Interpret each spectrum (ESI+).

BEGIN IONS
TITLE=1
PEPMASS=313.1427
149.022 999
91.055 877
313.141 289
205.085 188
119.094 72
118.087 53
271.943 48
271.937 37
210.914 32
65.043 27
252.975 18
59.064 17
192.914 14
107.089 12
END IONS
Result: [M+H]+ of C19H20O4; probably Benzyl butyl phthalate, CCCCOC(=O)c1ccccc1C(=O)OCc1ccccc1 or a near isomer. RT 6 s.
Candidates for C19H20O4 [M+H]+, with the chance of each: Benzyl butyl phthalate, CCCCOC(=O)c1ccccc1C(=O)OCc1ccccc1: 44%; not listed: 56%
Peaks: 91.055 C7H7+; 149.022 C8H5O3+; 205.085 C12H13O3+; 313.141 precursor

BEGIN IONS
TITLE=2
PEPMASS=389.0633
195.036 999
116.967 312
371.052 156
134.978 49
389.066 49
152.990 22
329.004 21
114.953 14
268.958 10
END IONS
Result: The ion at 195.036 would be the monomer if this is a proton-bound dimer. Candidate ion formulas, none certain: C18H17ClF2KN2O+ 0.42. RT 7 s.

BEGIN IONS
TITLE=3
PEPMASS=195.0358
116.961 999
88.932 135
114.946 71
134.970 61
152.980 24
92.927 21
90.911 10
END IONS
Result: Likely inorganic or metal-containing ion. RT 8 s.

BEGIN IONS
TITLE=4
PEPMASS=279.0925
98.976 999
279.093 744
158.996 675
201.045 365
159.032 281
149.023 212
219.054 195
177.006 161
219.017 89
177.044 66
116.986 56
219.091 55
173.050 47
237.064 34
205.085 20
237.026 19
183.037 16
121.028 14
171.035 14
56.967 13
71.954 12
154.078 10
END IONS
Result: The ion is C18H16OP+. Much of the strong signal is not assigned to this ion. RT 8 s.

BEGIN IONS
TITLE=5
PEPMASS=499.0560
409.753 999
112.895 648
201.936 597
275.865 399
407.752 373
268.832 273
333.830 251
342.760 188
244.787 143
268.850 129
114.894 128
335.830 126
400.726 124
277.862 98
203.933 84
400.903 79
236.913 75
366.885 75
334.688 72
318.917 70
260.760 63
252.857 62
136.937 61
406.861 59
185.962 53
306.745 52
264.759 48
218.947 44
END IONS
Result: Likely inorganic or metal-containing ion. RT 21 s.

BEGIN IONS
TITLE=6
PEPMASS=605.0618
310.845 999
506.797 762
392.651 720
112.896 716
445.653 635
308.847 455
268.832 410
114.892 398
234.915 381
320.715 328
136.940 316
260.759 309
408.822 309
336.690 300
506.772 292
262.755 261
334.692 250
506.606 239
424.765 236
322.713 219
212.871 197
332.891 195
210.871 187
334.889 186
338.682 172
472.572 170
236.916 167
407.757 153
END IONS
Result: Likely inorganic or metal-containing ion. RT 21 s.

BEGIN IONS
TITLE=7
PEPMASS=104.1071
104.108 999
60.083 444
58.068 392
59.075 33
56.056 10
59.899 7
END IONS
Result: The ion is C5H14NO+. This scan alone may not settle the call. RT 22 s.

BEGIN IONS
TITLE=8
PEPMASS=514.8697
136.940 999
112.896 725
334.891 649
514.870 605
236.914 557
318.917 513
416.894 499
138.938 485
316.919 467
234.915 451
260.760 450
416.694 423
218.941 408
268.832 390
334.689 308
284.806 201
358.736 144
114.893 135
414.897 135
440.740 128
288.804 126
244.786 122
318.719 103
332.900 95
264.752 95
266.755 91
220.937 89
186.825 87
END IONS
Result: Likely inorganic or metal-containing ion. RT 24 s.

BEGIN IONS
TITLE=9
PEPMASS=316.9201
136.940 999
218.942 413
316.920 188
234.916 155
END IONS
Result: Likely salt cluster ion: C4H9O8PNaK2+. RT 26 s.

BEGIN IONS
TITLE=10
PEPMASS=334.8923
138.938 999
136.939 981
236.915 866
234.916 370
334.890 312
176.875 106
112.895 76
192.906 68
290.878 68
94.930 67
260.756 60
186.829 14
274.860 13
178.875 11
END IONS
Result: Likely inorganic or metal-containing ion. RT 26 s.

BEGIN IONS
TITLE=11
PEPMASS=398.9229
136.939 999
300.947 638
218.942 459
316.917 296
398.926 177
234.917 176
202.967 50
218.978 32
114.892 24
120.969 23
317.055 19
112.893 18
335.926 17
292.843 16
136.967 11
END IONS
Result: Likely inorganic or metal-containing ion. RT 26 s.

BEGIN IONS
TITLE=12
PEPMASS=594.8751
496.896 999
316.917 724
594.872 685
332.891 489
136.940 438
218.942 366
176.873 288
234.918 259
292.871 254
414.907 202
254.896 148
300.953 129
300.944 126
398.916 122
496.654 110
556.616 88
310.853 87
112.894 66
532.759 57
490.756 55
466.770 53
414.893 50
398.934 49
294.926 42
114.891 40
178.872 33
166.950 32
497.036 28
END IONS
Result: Likely inorganic or metal-containing ion. RT 27 s.

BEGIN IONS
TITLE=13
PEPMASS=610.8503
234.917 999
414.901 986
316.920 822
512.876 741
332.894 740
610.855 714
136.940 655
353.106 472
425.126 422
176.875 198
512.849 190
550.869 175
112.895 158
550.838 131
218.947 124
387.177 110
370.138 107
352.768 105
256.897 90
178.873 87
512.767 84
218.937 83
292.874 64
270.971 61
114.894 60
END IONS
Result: Likely inorganic or metal-containing ion. RT 27 s.

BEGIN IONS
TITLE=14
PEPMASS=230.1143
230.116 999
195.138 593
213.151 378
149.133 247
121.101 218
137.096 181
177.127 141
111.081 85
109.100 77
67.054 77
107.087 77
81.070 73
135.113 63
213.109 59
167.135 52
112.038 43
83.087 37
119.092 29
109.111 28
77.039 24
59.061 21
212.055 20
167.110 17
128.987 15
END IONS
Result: By mass alone: 149.133 C11H17+, 121.101 C9H13+, 111.081 C7H11O+, 81.070 C6H9+, 67.054 C5H7+. RT 28 s.

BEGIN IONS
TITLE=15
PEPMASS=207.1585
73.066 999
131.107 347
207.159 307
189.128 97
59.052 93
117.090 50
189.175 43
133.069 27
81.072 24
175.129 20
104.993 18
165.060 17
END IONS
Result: Ion formula probably C10H23O4+. This scan alone may not settle the call. RT 30 s.

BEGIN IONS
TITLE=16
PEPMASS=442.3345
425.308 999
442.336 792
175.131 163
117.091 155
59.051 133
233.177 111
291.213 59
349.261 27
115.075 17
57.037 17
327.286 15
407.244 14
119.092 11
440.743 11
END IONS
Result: [M+NH4]+ of C21H44O8; probably PPG (7), CC(O)COC(C)COC(C)COC(C)COC(C)COC(C)COC(C)CO or a near isomer. RT 31 s.
Candidates for C21H44O8 [M+NH4]+, with the chance of each: PPG (7), CC(O)COC(C)COC(C)COC(C)COC(C)COC(C)COC(C)CO: 41%; CC(O)COCC(C)OCC(C)OCC(C)OCC(C)OCC(C)OCC(C)O: 7%; OCCCOCCCOCCCOCCCOCCCOCCCOCCCO: 6%; not listed: 46%
Peaks: 117.091 C6H13O2+; 233.177 C15H23NO+•; 425.308 C21H45O8+ (NH3 lost); 442.336 precursor

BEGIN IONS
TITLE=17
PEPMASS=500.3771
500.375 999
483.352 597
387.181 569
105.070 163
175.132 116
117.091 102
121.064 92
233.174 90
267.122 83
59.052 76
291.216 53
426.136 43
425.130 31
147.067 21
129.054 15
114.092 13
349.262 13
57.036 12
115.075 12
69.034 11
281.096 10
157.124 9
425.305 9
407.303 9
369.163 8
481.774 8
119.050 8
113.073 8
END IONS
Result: Likely PPG (8), CC(O)COC(C)COC(C)COC(C)COC(C)COC(C)COC(C)COC(C)CO (C24H50O9, [M+NH4]+). RT 32 s.
Candidates for C24H50O9 [M+NH4]+, with the chance of each: PPG (8), CC(O)COC(C)COC(C)COC(C)COC(C)COC(C)COC(C)COC(C)CO: 71%; CC(O)COC(C)COC(C)COC(C)COCC(C)OCC(C)OCC(C)OCC(C)O: 8%; OCCCOCCCOCCCOCCCOCCCOCCCOCCCOCCCO: 4%; not listed: 17%
Peaks: 105.070 C8H9+; 117.091 C6H13O2+; 121.064 C8H9O+; 175.132 C9H19O3+; 233.174 C12H25O4+; 483.352 C24H51O9+ (NH3 lost); 500.375 precursor

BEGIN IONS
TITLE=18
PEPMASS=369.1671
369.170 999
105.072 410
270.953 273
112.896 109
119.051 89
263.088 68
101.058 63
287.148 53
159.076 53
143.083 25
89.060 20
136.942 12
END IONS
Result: Ion formula probably C22H25O5+. This ion alone may not settle the call. RT 33 s.

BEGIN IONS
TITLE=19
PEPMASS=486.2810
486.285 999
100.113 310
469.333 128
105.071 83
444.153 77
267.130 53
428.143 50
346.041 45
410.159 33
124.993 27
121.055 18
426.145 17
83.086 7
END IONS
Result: By mass alone: 105.071 C8H9+, 100.113 C6H14N+. RT 34 s.

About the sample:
Run details: run type: pooled QC; method: positive ion mode
Title: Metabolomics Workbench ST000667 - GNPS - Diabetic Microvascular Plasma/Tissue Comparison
